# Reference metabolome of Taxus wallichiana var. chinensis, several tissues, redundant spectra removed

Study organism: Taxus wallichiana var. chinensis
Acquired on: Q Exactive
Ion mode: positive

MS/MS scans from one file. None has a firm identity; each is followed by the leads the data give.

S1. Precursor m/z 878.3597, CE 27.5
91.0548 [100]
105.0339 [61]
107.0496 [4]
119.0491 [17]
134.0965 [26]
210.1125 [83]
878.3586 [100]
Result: Best ion formula, uncertain: C46H56NO16+. Estimated probability 0.51.
Peaks:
- 91.0548 C7H7+
- 105.0339 C7H5O+
- 107.0496 C7H7O+
- 119.0491 C8H7O+
- 134.0965 C9H12N+
- 210.1125 C11H16NO3+
- 878.3586 precursor

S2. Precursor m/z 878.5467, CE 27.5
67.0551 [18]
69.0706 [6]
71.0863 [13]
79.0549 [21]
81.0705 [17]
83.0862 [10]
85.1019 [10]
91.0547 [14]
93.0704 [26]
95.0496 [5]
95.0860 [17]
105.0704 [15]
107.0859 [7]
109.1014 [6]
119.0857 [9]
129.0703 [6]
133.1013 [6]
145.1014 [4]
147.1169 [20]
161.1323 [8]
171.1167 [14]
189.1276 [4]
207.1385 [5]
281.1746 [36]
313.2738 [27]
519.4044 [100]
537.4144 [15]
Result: Ion C44H80NO16+, likely [M+NH4]+ of C44H76O16; structure open. Estimated probability 0.77.
Peaks:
- 67.0551 C5H7+
- 69.0706 C5H9+
- 71.0863 C5H11+
- 79.0549 C6H7+
- 81.0705 C6H9+
- 83.0862 C6H11+
- 85.1019 C6H13+
- 91.0547 C7H7+
- 93.0704 C7H9+
- 95.0496 C6H7O+
- 95.0860 C7H11+
- 105.0704 C8H9+
- 107.0859 C8H11+
- 109.1014 C8H13+
- 119.0857 C9H11+
- 129.0703 C10H9+
- 133.1013 C10H13+
- 145.1014 C11H13+
- 147.1169 C11H15+
- 161.1323 C12H17+
- 171.1167 C13H15+
- 189.1276 C13H17O+
- 207.1385 C13H19O2+
- 281.1746 C16H25O4+
- 313.2738 C19H37O3+
- 519.4044 C32H55O5+
- 537.4144 C32H57O6+

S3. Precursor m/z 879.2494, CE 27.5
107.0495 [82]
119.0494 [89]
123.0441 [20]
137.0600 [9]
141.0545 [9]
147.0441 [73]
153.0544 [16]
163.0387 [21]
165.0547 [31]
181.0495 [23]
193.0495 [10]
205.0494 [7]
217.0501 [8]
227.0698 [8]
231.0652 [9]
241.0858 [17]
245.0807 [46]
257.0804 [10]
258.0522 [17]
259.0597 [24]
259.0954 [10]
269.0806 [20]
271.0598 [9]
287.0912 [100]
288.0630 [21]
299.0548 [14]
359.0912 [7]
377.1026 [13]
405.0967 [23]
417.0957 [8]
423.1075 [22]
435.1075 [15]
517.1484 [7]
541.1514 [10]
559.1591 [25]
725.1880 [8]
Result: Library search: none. No confident formula. By mass alone: 153.0544 C8H9O3+, 141.0545 C7H9O3+, 137.0600 C8H9O2+, 123.0441 C7H7O2+, 107.0495 C7H7O+.

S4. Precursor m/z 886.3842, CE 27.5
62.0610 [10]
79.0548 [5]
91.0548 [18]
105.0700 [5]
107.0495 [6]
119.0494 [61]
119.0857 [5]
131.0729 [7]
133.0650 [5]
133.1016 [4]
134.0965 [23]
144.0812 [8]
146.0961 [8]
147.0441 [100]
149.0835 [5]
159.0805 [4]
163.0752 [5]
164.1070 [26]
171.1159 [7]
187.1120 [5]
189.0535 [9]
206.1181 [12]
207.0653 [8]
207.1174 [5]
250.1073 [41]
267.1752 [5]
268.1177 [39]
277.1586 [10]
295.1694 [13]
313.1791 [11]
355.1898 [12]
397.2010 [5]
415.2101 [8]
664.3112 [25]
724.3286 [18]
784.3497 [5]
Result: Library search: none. No confident formula. By mass alone: 164.1070 C10H14NO+, 146.0961 C10H12N+, 144.0812 C10H10N+, 134.0965 C9H12N+, 119.0857 C9H11+, 107.0495 C7H7O+, 105.0700 C8H9+.

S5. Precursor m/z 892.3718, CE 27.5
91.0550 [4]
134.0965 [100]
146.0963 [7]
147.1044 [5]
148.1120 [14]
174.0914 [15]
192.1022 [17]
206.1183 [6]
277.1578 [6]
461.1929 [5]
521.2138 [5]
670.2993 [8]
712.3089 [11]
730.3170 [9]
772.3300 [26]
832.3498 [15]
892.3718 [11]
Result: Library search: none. No confident formula. Mass differences fit C2H4O2 to 832.3498, C6H12O6 to 712.3089. By mass alone: 148.1120 C10H14N+, 146.0963 C10H12N+, 134.0965 C9H12N+.

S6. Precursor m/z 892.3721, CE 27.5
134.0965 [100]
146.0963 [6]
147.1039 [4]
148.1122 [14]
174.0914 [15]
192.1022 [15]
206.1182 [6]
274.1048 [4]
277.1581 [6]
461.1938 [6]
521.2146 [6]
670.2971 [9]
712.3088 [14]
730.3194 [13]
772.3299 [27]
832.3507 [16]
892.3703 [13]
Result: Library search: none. No confident formula. Mass differences fit C2H4O2 to 832.3507, C6H10O5 to 730.3194, C6H12O6 to 712.3088. By mass alone: 148.1122 C10H14N+, 146.0963 C10H12N+, 134.0965 C9H12N+.

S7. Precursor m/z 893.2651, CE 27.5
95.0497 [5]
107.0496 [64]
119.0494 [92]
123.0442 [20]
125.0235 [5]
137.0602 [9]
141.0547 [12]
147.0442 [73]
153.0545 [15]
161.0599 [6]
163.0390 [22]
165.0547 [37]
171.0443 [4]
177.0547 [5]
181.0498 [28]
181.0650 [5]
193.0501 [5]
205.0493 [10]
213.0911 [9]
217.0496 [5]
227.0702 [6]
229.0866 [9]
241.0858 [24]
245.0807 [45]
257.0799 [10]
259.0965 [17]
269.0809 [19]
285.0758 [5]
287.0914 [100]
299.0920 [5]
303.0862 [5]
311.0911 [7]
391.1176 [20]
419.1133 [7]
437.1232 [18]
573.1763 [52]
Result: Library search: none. No confident formula. By mass alone: 153.0545 C8H9O3+, 141.0547 C7H9O3+, 137.0602 C8H9O2+, 123.0442 C7H7O2+, 107.0496 C7H7O+, 95.0497 C6H7O+.

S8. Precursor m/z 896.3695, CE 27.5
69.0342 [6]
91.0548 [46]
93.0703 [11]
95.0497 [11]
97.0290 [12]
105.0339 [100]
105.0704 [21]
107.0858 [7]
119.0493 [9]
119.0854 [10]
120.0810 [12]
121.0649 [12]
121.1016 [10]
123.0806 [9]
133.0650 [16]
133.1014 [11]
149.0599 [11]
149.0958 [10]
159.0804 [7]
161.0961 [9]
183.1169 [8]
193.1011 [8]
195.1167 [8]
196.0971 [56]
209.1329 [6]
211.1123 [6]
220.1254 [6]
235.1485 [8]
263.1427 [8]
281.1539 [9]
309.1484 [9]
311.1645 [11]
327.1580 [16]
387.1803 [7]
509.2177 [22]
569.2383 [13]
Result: Ion C46H58NO17+, likely [M+H]+ of C46H57NO17; structure open. Estimated probability 0.78.
Peaks:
- 69.0342 C4H5O+
- 91.0548 C7H7+
- 93.0703 C7H9+
- 95.0497 C6H7O+
- 97.0290 C5H5O2+
- 105.0339 C7H5O+
- 105.0704 C8H9+
- 107.0858 C8H11+
- 119.0493 C8H7O+
- 119.0854 C9H11+
- 120.0810 C8H10N+
- 121.0649 C8H9O+
- 121.1016 C9H13+
- 123.0806 C8H11O+
- 133.0650 C9H9O+
- 133.1014 C10H13+
- 149.0599 C9H9O2+
- 149.0958 C10H13O+
- 159.0804 C11H11O+
- 161.0961 C11H13O+
- 183.1169 C14H15+
- 193.1011 C15H13+
- 195.1167 C15H15+
- 196.0971 C10H14NO3+
- 209.1329 C16H17+
- 211.1123 C15H15O+
- 235.1485 C18H19+
- 263.1427 C19H19O+
- 281.1539 C19H21O2+
- 309.1484 C20H21O3+
- 311.1645 C20H23O3+
- 387.1803 C22H27O6+
- 509.2177 C29H33O8+
- 569.2383 C31H37O10+

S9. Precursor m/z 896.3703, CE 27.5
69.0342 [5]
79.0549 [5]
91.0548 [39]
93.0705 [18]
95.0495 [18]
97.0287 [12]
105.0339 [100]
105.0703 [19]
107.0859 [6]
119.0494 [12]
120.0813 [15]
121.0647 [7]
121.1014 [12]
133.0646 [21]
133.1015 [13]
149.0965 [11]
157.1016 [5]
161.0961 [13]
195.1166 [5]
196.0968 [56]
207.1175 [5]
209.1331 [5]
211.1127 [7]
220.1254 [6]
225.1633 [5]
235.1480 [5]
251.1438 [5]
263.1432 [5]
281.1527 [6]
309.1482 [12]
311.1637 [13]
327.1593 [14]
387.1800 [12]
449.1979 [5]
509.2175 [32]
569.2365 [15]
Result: Ion C46H58NO17+, likely [M+H]+ of C46H57NO17; structure open. Estimated probability 0.78.
Peaks:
- 69.0342 C4H5O+
- 79.0549 C6H7+
- 91.0548 C7H7+
- 93.0705 C7H9+
- 95.0495 C6H7O+
- 97.0287 C5H5O2+
- 105.0339 C7H5O+
- 105.0703 C8H9+
- 107.0859 C8H11+
- 119.0494 C8H7O+
- 120.0813 C8H10N+
- 121.0647 C8H9O+
- 121.1014 C9H13+
- 133.0646 C9H9O+
- 133.1015 C10H13+
- 149.0965 C10H13O+
- 157.1016 C12H13+
- 161.0961 C11H13O+
- 195.1166 C15H15+
- 196.0968 C10H14NO3+
- 207.1175 C16H15+
- 209.1331 C16H17+
- 211.1127 C15H15O+
- 225.1633 C17H21+
- 235.1480 C18H19+
- 251.1438 C18H19O+
- 263.1432 C19H19O+
- 309.1482 C20H21O3+
- 311.1637 C20H23O3+
- 327.1593 C20H23O4+
- 387.1800 C22H27O6+
- 509.2175 C29H33O8+

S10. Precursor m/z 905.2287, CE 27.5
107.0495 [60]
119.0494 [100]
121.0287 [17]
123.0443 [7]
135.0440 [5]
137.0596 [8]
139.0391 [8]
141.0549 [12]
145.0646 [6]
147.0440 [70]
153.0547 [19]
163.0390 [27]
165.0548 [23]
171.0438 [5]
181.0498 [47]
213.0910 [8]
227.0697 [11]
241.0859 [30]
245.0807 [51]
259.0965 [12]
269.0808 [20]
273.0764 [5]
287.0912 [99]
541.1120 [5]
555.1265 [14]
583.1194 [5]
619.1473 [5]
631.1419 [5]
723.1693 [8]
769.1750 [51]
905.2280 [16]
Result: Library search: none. No confident formula. By mass alone: 153.0547 C8H9O3+, 145.0646 C10H9O+, 141.0549 C7H9O3+, 139.0391 C7H7O3+, 123.0443 C7H7O2+, 107.0495 C7H7O+.

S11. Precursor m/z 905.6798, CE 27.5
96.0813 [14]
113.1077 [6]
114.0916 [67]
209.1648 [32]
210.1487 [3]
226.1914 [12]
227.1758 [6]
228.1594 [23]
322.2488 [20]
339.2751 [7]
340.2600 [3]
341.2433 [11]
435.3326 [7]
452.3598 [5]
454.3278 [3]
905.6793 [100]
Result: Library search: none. No confident formula. By mass alone: 114.0916 C6H12NO+, 113.1077 C6H13N2+, 96.0813 C6H10N+.

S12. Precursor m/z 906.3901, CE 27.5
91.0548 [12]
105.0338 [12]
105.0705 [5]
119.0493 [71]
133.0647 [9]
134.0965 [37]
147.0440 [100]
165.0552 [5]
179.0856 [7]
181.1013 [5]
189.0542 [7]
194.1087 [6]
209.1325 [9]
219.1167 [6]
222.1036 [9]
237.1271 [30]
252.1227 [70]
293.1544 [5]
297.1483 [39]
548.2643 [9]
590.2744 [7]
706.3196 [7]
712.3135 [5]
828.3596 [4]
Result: Ion C48H60NO16+, likely [M+H]+ of C48H59NO16; structure open. Estimated probability 0.85.
Peaks:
- 91.0548 C7H7+
- 105.0338 C7H5O+
- 105.0705 C8H9+
- 119.0493 C8H7O+
- 133.0647 C9H9O+
- 134.0965 C9H12N+
- 147.0440 C9H7O2+
- 165.0552 C9H9O3+
- 179.0856 C14H11+
- 181.1013 C14H13+
- 189.0542 C11H9O3+
- 209.1325 C16H17+
- 219.1167 C17H15+
- 237.1271 C17H17O+
- 252.1227 C13H18NO4+
- 293.1544 C20H21O2+
- 297.1483 C19H21O3+
- 548.2643 C32H38NO7+
- 590.2744 C34H40NO8+
- 712.3135 C41H46NO10+
- 828.3596 C46H54NO13+ (C2H6O3 lost)

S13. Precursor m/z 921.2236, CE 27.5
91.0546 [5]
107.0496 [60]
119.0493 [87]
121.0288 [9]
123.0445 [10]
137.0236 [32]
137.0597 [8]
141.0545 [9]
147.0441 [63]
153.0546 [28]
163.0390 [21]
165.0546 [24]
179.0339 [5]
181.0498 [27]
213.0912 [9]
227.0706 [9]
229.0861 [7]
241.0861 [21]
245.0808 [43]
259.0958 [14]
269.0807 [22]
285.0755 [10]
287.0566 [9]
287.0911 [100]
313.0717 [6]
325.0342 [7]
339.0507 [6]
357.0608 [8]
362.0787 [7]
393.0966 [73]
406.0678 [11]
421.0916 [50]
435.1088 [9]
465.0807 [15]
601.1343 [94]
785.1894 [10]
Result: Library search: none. No confident formula. By mass alone: 153.0546 C8H9O3+, 141.0545 C7H9O3+, 123.0445 C7H7O2+, 107.0496 C7H7O+, 91.0546 C7H7+.

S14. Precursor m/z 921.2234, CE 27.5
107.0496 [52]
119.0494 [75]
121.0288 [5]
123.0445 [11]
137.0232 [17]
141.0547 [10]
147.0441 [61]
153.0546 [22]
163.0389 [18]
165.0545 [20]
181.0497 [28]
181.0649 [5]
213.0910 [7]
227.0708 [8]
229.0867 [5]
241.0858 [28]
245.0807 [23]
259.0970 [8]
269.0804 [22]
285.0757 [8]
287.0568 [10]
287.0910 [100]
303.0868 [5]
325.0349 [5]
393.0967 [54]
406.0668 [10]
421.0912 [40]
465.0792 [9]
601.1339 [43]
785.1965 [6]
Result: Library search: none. No confident formula. By mass alone: 153.0546 C8H9O3+, 141.0547 C7H9O3+, 123.0445 C7H7O2+, 107.0496 C7H7O+.

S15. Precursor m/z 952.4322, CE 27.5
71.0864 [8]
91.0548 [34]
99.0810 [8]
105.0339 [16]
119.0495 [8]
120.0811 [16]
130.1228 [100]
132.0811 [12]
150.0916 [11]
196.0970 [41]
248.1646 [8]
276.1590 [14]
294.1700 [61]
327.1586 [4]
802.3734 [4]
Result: Best ion formula, uncertain: C50H66NO17+. Likely class: Prenol lipids. Estimated probability 0.68.
Structure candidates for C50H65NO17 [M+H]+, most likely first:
- CCC(C)CCC(=O)NC(c1ccccc1)C(O)C(=O)OC1CC2(O)C(OC(=O)c3ccccc3)C3C4(OC(C)=O)COC4CC(OC4OCC(O)C(O)C4O)C3(C)C(=O)C(O)C(=C1C)C2(C)C (37%)
- other (63%)
Peaks:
- 71.0864 C5H11+
- 91.0548 C7H7+
- 99.0810 C6H11O+
- 105.0339 C7H5O+
- 119.0495 C8H7O+
- 120.0811 C8H10N+
- 130.1228 C7H16NO+
- 132.0811 C9H10N+
- 150.0916 C9H12NO+
- 196.0970 C10H14NO3+
- 248.1646 C15H22NO2+
- 276.1590 C16H22NO3+
- 294.1700 C16H24NO4+
- 327.1586 C20H23O4+

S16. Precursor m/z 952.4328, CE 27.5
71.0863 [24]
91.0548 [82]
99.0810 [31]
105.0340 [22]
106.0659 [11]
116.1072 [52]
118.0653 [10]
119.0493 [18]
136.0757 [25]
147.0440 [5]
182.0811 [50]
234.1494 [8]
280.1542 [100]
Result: Ion C50H66NO17+, likely [M+H]+ of C50H65NO17; structure open. Likely class: Prenol lipids. Estimated probability 0.78.
Peaks:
- 71.0863 C5H11+
- 91.0548 C7H7+
- 99.0810 C6H11O+
- 105.0340 C7H5O+
- 106.0659 C7H8N+
- 116.1072 C6H14NO+
- 118.0653 C8H8N+
- 119.0493 C8H7O+
- 136.0757 C8H10NO+
- 147.0440 C9H7O2+
- 182.0811 C9H12NO3+
- 234.1494 C14H20NO2+
- 280.1542 C15H22NO4+
